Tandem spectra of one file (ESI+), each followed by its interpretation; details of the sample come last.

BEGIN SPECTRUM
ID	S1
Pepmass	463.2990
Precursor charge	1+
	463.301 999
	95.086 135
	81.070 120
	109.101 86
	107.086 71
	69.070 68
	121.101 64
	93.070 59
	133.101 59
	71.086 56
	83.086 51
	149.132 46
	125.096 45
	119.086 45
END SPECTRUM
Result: Fragments with one fitting formula: 109.101 C8H13+, 107.086 C8H11+, 95.086 C7H11+, 93.070 C7H9+, 83.086 C6H11+, 81.070 C6H9+, 71.086 C5H11+, 69.070 C5H9+. Ranked ion formulas (unconfirmed): C26H43N2O3S+ (score 0.34, explains 100%); C34H39O+ (score 0.22, explains 100%). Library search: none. Retention 325 s.

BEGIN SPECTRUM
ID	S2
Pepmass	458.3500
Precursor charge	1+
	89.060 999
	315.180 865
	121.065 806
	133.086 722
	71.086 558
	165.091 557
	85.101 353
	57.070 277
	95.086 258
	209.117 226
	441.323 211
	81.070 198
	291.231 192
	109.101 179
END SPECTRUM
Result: Neutral losses: NH3 to 441.323. Assigned ions: 315.180 C16H27O6+, 121.065 C8H9O+, 71.086 C5H11+. [M+NH4]+ of C25H44O6; a weak lead is CCCCCCCCCc1ccc(OCCOCCOCCOCCOCCO)cc1 or something close to it. Confidence 0.50. Retention 324 s.
Possible structures for C25H44O6 [M+NH4]+ (probability): 0.15 CCCCCCC(C)(C)c1ccc(OCCOCCOCCOCCOCCO)cc1; 0.12 CCCCCCCCCc1ccc(OCCOCCOCCOCCOCCO)cc1; 0.73 something else

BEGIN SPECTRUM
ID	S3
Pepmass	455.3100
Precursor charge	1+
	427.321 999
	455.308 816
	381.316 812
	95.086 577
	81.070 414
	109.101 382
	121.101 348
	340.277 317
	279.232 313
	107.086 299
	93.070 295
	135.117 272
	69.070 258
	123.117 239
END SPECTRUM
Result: Fragments with one fitting formula: 135.117 C10H15+, 123.117 C9H15+, 109.101 C8H13+, 107.086 C8H11+, 95.086 C7H11+, 93.070 C7H9+, 81.070 C6H9+, 69.070 C5H9+. No confident formula. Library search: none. Retention 325 s.

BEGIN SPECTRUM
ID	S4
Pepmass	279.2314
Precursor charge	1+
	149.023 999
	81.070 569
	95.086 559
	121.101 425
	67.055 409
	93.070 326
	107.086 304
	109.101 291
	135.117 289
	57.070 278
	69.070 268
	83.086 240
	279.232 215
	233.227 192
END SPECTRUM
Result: Neutral losses: CH2O2 to 233.227. Fragments: 95.086 C7H11+, 81.070 C6H9+, 67.055 C5H7+. Ion formula C18H31O2+; adduct and structure open. Likely class: Fatty Acyls. Possibly formed in the source. Confidence 1.00. Retention 326 s.

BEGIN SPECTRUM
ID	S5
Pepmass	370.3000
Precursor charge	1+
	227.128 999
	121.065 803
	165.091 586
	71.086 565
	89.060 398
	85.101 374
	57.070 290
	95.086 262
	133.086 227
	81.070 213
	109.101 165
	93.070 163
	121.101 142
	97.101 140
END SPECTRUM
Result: Fragments with one fitting formula: 109.101 C8H13+, 95.086 C7H11+, 93.070 C7H9+, 89.060 C4H9O2+, 85.101 C6H13+, 81.070 C6H9+, 71.086 C5H11+, 57.070 C4H9+. Possible markers: 89.060 (polyethylene glycol unit). No confident formula. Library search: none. Retention 325 s.

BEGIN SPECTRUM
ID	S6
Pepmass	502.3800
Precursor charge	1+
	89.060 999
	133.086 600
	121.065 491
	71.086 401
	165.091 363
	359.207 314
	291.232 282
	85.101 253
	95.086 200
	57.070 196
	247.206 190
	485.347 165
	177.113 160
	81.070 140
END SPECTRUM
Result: Fragments with one fitting formula: 95.086 C7H11+, 89.060 C4H9O2+, 85.101 C6H13+, 81.070 C6H9+, 71.086 C5H11+, 57.070 C4H9+. Possible markers: 89.060 (polyethylene glycol unit). No confident formula. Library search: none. Retention 324 s.

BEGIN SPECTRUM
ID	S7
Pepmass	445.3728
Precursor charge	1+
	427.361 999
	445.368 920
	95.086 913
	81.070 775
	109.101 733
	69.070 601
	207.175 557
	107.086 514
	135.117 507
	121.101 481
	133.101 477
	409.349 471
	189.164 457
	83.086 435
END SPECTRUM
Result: Neutral losses: H2O to 427.361. Fragments with one fitting formula: 135.117 C10H15+, 109.101 C8H13+, 107.086 C8H11+, 95.086 C7H11+, 83.086 C6H11+, 81.070 C6H9+, 69.070 C5H9+. Ranked ion formulas (unconfirmed): C26H53O3S+ (score 0.22, explains 96%). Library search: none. Retention 327 s.

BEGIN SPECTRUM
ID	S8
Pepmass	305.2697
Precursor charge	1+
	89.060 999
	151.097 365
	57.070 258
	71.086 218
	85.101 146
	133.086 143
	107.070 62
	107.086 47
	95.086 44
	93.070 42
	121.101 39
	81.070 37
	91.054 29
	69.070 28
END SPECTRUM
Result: Assigned ions: 151.097 C6H15O4+, 85.101 C6H13+, 71.086 C5H11+, 57.070 C4H9+. [M+H]+ of C17H36O4; a weak lead is 2-[2-(2-undecoxyethoxy)ethoxy]ethanol, CCCCCCCCCCCOCCOCCOCCO or something close to it. Confidence 0.62. Retention 321 s.
Possible structures for C17H36O4 [M+H]+ (probability): 0.62 2-[2-(2-undecoxyethoxy)ethoxy]ethanol, CCCCCCCCCCCOCCOCCOCCO; 0.38 something else

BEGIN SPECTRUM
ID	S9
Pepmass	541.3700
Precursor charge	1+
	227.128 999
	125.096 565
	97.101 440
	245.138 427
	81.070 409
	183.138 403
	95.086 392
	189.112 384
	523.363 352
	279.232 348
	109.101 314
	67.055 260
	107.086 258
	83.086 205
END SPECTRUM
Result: Fragments: 245.138 C12H21O5+, 227.128 C12H19O4+, 97.101 C7H13+. Ion formula probably C30H53O8+. Confidence 0.56. Retention 327 s.

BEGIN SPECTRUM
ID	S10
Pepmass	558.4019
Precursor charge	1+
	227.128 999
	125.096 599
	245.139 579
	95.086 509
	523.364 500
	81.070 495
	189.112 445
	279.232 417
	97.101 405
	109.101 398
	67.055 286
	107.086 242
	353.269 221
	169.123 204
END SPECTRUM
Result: Neutral losses: H2O + NH3 to 523.364. Fragments: 245.139 C12H21O5+, 227.128 C12H19O4+, 95.086 C7H11+. Ion formula probably C30H56NO8+. Retention 326 s.

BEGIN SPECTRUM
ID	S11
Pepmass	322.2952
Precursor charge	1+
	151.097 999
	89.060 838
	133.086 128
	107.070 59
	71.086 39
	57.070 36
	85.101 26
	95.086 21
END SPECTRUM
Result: Peaks explained: 151.097 C6H15O4+, 107.070 C4H11O3+. Likely 2-[2-(2-undecoxyethoxy)ethoxy]ethanol, CCCCCCCCCCCOCCOCCOCCO or a close isomer (C17H36O4, [M+NH4]+). Likely class: Organooxygen compounds. Confidence 0.71. Retention 320 s.
Possible structures for C17H36O4 [M+NH4]+ (probability): 0.71 2-[2-(2-undecoxyethoxy)ethoxy]ethanol, CCCCCCCCCCCOCCOCCOCCO; 0.29 something else

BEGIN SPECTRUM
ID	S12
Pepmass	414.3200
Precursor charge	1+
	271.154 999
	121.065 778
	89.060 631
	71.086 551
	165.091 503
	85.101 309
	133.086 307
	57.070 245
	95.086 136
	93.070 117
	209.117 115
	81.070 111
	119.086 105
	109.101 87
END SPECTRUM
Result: Fragments: 271.154 C14H23O5+, 121.065 C8H9O+. [M+NH4]+ of C23H40O5; a weak lead is nonoxynol 4, CCCCCCCCCc1ccc(OCCOCCOCCOCCO)cc1 or something close to it. Confidence 0.51. Retention 324 s.
Possible structures for C23H40O5 [M+NH4]+ (probability): 0.30 CCCCCCC(C)(C)c1ccc(OCCOCCOCCOCCO)cc1; 0.19 nonoxynol 4, CCCCCCCCCc1ccc(OCCOCCOCCOCCO)cc1; 0.51 something else

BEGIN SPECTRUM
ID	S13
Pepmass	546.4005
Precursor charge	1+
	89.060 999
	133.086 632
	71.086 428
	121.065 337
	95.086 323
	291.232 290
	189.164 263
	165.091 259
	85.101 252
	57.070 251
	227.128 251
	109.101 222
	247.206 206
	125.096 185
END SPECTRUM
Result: Ion formula probably C29H56NO8+. This scan alone may not settle the call. Confidence 0.87. Retention 323 s.
Possible structures for C29H52O8 [M+NH4]+ (probability): 0.25 CCCCCCCCCc1ccc(OCCOCCOCCOCCOCCOCCOCCO)cc1; 0.75 something else

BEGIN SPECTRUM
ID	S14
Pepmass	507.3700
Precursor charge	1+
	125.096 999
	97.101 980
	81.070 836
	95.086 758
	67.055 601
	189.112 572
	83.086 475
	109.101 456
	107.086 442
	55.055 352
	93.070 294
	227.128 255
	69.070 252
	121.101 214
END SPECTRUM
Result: Fragment formulas: 189.112 C9H17O4+, 97.101 C7H13+, 95.086 C7H11+, 83.086 C6H11+, 81.070 C6H9+, 67.055 C5H7+. Ion formula probably C30H51O6+. Retention 325 s.

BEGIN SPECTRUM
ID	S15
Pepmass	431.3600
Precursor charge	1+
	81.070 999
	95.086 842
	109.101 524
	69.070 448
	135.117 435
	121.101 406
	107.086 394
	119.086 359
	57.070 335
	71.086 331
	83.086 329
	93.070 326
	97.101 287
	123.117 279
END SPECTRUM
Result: Ion formula probably C27H47N2O2+. This scan alone may not settle the call. Confidence 0.69. Retention 324 s.

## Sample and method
Organism: Homo sapiens
Acquired on: Q Exactive
Preparation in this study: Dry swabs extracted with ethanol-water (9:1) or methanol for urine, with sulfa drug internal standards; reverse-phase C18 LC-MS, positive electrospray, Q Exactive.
This injection: extract: ethanol-water (9:1); material: anal region; clinical group: healthy; method: C18 positive ESI, Q Exactive
Data set: Amerindians UrbanizationGradient
